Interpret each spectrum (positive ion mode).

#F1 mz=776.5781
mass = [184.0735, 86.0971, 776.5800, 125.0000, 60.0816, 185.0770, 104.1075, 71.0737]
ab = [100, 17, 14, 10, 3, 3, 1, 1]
label = ["C5H15NO4P+", "C5H12N+", "C42H83NO9P+ (precursor)", "C2H6O4P+", "", "", "", ""]
-> Likely formula C42H82NO9P ([M+H]+, ion C42H83NO9P+). Likely class: Glycerophospholipids. tR 423 s.

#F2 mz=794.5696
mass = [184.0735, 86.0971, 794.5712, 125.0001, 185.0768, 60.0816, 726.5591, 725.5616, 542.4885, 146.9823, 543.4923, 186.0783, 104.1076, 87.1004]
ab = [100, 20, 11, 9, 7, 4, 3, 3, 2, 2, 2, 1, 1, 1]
label = ["C5H15NO4P+", "C5H12N+", "C45H81NO8P+ (precursor)", "C2H6O4P+", "", "", "", "", "", "", "", "", "", ""]
-> Tentative composition C45H81NO8P+. tR 423 s.

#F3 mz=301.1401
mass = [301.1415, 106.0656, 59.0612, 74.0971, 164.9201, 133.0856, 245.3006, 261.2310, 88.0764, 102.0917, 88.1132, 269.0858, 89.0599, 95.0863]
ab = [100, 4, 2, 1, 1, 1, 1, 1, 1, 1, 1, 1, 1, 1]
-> Tentative composition C16H22NaO4+. May be an in-source fragment. tR 423 s.

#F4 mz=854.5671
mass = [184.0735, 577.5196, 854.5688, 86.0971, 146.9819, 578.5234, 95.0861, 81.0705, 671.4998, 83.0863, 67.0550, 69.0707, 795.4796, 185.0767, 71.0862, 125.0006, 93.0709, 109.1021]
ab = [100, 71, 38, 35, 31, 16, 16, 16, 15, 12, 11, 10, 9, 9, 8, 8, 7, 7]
label = ["", "", "C48H82NNaO8P+ (precursor)", "C5H12N+", "C2H5NaO4P+", "", "C7H11+", "C6H9+", "", "C6H11+", "C5H7+", "C5H9+", "", "", "C5H11+", "", "C7H9+", "C8H13+"]
-> Tentative composition C48H82NNaO8P+. tR 428 s.

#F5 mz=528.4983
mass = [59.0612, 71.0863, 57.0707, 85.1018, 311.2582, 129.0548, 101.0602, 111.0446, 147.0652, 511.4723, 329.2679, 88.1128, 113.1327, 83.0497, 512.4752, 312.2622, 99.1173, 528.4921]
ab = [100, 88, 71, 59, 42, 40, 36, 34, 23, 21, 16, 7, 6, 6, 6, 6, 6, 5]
label = ["", "C5H11+", "C4H9+", "C6H13+", "", "C6H9O3+", "C5H9O2+", "C6H7O2+", "C6H11O4+", "C32H63O4+ (loss of NH3)", "C19H37O4+", "", "C8H17+", "C5H7O+", "", "", "C7H15+", ""]
-> Likely formula C32H62O4 ([M+NH4]+, ion C32H66NO4+). Likely class: Fatty Acyls. tR 429 s.
Ranked candidates for C32H62O4 [M+NH4]+: 0.16 bis(11-methyldodecyl) hexanedioate, CC(C)CCCCCCCCCCOC(=O)CCCCC(=O)OCCCCCCCCCCC(C)C | 0.12 ditridecyl hexanedioate, CCCCCCCCCCCCCOC(=O)CCCCC(=O)OCCCCCCCCCCCCC | 0.72 not listed

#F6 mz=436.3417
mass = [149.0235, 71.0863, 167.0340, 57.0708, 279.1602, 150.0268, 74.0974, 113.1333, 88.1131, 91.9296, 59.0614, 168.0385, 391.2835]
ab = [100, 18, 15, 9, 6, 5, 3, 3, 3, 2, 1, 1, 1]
label = ["C8H5O3+", "C5H11+", "C8H7O4+", "C4H9+", "C16H23O4+", "", "", "", "", "", "", "", ""]
-> Likely formula C26H42O4 ([M+NH4]+, ion C26H46NO4+). Likely class: Benzene and substituted derivatives. tR 430 s.
Ranked candidates for C26H42O4 [M+NH4]+: 0.11 Dinonyl phthalate, CCCCCCCCCOC(=O)c1ccccc1C(=O)OCCCCCCCCC | 0.05 Octyl decyl phthalate, CCCCCCCCCCOC(=O)c1ccccc1C(=O)OCCCCCCCC | 0.04 1-O-heptyl 2-O-undecyl benzene-1,2-dicarboxylate, CCCCCCCCCCCOC(=O)c1ccccc1C(=O)OCCCCCCC | 0.03 bis(2-ethylheptyl) benzene-1,2-dicarboxylate, CCCCCC(CC)COC(=O)c1ccccc1C(=O)OCC(CC)CCCCC | 0.77 not listed

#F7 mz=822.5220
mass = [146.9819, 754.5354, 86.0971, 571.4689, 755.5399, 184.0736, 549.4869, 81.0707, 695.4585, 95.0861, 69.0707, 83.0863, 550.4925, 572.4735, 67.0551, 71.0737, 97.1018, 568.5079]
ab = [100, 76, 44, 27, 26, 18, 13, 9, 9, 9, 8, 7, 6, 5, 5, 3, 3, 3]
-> By mass alone: 95.0861 C7H11+, 86.0971 C5H12N+, 83.0863 C6H11+, 81.0707 C6H9+, 69.0707 C5H9+. tR 431 s.

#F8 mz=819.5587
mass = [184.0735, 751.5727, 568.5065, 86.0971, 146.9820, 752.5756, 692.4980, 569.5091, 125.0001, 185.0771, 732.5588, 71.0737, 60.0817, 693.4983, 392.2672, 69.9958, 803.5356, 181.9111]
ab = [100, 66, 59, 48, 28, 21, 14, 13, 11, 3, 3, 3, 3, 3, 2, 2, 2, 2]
label = ["", "", "", "C5H12N+", "C2H5NaO4P+", "", "", "", "", "", "", "", "", "", "", "", "", ""]
-> Tentative composition C44H81N2NaO8P+. This ion alone may not settle the call. tR 431 s.

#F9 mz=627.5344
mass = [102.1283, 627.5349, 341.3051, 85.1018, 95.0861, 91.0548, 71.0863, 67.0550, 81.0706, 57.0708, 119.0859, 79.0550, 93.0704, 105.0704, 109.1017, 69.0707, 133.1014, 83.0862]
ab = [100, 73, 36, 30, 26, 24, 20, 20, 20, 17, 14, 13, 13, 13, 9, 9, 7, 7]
label = ["", "C41H71O4+ (precursor)", "C21H41O3+", "C6H13+", "C7H11+", "C7H7+", "C5H11+", "C5H7+", "C6H9+", "C4H9+", "C9H11+", "C6H7+", "C7H9+", "C8H9+", "C8H13+", "C5H9+", "C10H13+", "C6H11+"]
-> Tentative composition C41H71O4+. The call may need more than this one scan. tR 434 s.

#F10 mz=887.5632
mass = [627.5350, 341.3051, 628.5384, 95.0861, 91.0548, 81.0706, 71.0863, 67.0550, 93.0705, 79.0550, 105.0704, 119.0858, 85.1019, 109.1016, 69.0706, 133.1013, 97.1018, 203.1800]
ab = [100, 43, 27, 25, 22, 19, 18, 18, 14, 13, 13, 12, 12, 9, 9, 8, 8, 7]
label = ["C41H71O4+", "C21H41O3+", "", "C7H11+", "C7H7+", "C6H9+", "C5H11+", "C5H7+", "C7H9+", "C6H7+", "C8H9+", "C9H11+", "C6H13+", "C8H13+", "C5H9+", "C10H13+", "C7H13+", "C15H23+"]
-> Probably PI 38:4, C47H83O13P, as [M+H]+. tR 434 s.

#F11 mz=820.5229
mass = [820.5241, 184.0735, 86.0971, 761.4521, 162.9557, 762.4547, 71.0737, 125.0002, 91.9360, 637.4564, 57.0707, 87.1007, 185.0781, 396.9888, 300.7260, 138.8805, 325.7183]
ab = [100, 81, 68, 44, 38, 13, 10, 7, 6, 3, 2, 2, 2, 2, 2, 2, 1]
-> Neutral losses: C3H9N to 761.4521. By mass alone: 86.0971 C5H12N+. tR 435 s.

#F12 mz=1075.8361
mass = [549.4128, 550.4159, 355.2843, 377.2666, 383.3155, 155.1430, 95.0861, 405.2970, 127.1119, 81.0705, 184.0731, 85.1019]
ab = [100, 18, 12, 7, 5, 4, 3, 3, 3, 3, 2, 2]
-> Composition C62H116NaO12+; not identified further. Some main peaks are unassigned, so the spectrum may be mixed. tR 436 s.

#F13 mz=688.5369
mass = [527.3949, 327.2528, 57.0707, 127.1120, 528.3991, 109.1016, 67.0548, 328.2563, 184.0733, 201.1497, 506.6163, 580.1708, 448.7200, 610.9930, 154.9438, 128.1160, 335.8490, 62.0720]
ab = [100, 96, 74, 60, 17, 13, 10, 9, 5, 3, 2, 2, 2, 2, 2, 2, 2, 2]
label = ["C30H55O7+", "C19H35O4+", "C4H9+", "C8H15O+", "", "C8H13+", "C5H7+", "", "", "", "", "", "", "", "", "", "", ""]
-> Tentatively CCCCCCCC(=O)OCC(COCC(COC(=O)CCCCCCC)OC(=O)CCCCCCC)OC(=O)CCCCCCC (C38H70O9, [M+NH4]+). Likely class: Glycerolipids. tR 437 s.
Ranked candidates for C38H70O9 [M+NH4]+: 0.56 CCCCCCCC(=O)OCC(COCC(COC(=O)CCCCCCC)OC(=O)CCCCCCC)OC(=O)CCCCCCC | 0.05 CCCCCCCC(=O)OCC(O)CC(CCCCCC)C(=O)OC(COC(=O)CCCCCCC)COC(=O)CCCCCCC | 0.39 not listed

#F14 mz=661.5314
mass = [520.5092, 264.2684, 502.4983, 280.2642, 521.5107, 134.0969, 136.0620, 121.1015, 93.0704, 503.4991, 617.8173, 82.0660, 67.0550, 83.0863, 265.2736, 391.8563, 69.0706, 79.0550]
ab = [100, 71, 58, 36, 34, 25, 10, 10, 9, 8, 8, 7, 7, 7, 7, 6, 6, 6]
label = ["C34H66NO2+", "C18H34N+", "C34H64NO+", "C18H34NO+", "", "C9H12N+", "", "C9H13+", "C7H9+", "", "", "C5H8N+", "C5H7+", "C6H11+", "", "", "C5H9+", "C6H7+"]
-> Probably PE-Cer 34:1;O2, C36H73N2O6P, as [M+H]+. tR 437 s.

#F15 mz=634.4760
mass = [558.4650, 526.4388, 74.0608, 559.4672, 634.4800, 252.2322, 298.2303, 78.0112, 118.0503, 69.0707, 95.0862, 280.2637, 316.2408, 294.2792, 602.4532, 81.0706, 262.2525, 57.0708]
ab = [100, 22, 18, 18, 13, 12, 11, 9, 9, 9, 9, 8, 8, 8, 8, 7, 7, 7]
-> By mass alone: 118.0503 C4H8NO3+, 95.0862 C7H11+, 81.0706 C6H9+, 74.0608 C3H8NO+, 69.0707 C5H9+, 57.0708 C4H9+. Tentative formulas, best first: C36H64N3O6+ (100% of fragment height). tR 439 s.

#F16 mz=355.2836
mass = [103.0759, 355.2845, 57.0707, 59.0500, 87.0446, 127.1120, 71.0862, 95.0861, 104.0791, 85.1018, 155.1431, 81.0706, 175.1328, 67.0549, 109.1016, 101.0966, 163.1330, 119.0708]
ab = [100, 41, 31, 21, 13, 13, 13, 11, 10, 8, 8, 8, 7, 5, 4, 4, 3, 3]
label = ["C5H11O2+", "C21H39O4+ (precursor)", "C4H9+", "C3H7O+", "C4H7O2+", "C8H15O+", "C5H11+", "C7H11+", "", "C6H13+", "C10H19O+", "C6H9+", "C9H19O3+", "C5H7+", "", "", "", ""]
-> Tentative composition C21H39O4+. A better scan would help confirm this. tR 442 s.

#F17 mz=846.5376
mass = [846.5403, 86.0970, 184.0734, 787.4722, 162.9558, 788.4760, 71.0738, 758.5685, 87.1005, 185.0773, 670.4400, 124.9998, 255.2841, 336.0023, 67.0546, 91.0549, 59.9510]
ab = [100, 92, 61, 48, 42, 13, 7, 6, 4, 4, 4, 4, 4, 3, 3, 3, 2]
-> Neutral losses: C3H9N to 787.4722. By mass alone: 86.0970 C5H12N+. tR 445 s.

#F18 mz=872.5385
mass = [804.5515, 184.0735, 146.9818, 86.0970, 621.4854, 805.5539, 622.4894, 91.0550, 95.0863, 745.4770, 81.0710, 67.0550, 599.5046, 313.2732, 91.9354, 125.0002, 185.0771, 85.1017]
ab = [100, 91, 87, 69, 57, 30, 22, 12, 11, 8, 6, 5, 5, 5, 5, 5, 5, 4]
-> By mass alone: 95.0863 C7H11+, 91.0550 C7H7+, 86.0970 C5H12N+, 81.0710 C6H9+, 67.0550 C5H7+. tR 446 s.

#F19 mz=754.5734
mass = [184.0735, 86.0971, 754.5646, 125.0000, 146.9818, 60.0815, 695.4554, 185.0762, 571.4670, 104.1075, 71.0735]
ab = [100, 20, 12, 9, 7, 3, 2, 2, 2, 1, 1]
label = ["C5H15NO4P+", "C5H12N+", "", "C2H6O4P+", "", "", "", "", "", "", ""]
-> Tentative composition C43H81NO7P+. tR 446 s.

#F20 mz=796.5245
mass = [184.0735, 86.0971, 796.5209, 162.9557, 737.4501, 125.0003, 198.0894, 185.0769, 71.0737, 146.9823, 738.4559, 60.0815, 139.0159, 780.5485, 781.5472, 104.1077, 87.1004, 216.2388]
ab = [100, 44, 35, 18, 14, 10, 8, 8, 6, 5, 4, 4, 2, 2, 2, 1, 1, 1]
label = ["", "C5H12N+", "C42H80KNO8P+ (precursor)", "C2H5KO4P+", "C39H71KO8P+ (loss of C3H9N)", "", "", "", "", "", "", "", "", "", "", "", "", ""]
-> Probably PC 34:2, C42H80NO8P, as [M+K]+. This ion alone may not settle the call. tR 447 s.

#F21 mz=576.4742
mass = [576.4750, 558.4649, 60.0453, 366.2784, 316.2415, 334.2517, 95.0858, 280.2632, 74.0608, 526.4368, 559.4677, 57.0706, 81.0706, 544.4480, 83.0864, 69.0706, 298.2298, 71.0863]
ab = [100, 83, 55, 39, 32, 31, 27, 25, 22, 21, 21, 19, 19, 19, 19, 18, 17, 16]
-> Neutral losses: H2O to 558.4649, CH4O to 544.4480. By mass alone: 95.0858 C7H11+, 83.0864 C6H11+, 81.0706 C6H9+, 74.0608 C3H8NO+, 71.0863 C5H11+, 69.0706 C5H9+, 60.0453 C2H6NO+, 57.0706 C4H9+. Tentative formulas, best first: C34H62N3O4+ (95% of fragment height); C32H67NO5P+ (91% of fragment height). tR 448 s.

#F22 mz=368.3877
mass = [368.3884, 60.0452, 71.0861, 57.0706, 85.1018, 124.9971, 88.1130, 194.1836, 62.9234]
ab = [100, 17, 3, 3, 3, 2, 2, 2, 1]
label = ["C24H50NO+ (precursor)", "C2H6NO+", "C5H11+", "C4H9+", "C6H13+", "", "C5H14N+", "", ""]
-> Likely formula C24H49NO ([M+H]+, ion C24H50NO+). tR 449 s.
Ranked candidates for C24H49NO [M+H]+: 0.50 N-docosylacetamide, CCCCCCCCCCCCCCCCCCCCCCNC(C)=O | 0.50 not listed

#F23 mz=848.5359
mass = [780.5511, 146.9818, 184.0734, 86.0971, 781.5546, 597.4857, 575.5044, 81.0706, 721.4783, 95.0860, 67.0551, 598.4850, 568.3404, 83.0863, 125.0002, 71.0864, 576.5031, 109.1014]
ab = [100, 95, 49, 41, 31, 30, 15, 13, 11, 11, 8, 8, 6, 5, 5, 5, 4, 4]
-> By mass alone: 95.0860 C7H11+, 86.0971 C5H12N+, 83.0863 C6H11+, 81.0706 C6H9+, 67.0551 C5H7+. tR 457 s.

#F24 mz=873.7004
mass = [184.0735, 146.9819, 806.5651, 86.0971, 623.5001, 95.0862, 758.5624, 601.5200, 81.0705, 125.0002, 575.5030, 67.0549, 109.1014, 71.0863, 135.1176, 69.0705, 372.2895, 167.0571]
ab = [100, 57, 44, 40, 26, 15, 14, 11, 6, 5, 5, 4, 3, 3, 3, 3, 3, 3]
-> By mass alone: 95.0862 C7H11+, 86.0971 C5H12N+, 81.0705 C6H9+. tR 457 s.

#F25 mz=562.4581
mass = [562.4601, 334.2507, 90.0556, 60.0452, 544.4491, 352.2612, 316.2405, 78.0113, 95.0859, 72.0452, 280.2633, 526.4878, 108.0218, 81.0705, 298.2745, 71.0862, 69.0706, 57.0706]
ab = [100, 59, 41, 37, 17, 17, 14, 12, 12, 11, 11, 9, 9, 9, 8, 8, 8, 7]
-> Neutral losses: H2O to 544.4491. Tentative formulas, best first: C33H60N3O4+ (92% of fragment height); C31H65NO5P+ (92% of fragment height). If right, neutral C33H59N3O4, [M+H]+. Under C33H60N3O4+: peaks explained: 544.4491 C33H58N3O3+, 352.2612 C19H34N3O3+, 334.2507 C19H32N3O2+, 316.2405 C19H30N3O+, 298.2745 C18H36NO2+, 280.2633 C18H34NO+, 95.0859 C7H11+, 90.0556 C3H8NO2+, 81.0705 C6H9+, 72.0452 C3H6NO+, 71.0862 C5H11+, 69.0706 C5H9+, 60.0452 C2H6NO+, 57.0706 C4H9+. tR 458 s.

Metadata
Source: Homo sapiens
Material: plasma
Extract: chloroform/methanol (2:1)
Title: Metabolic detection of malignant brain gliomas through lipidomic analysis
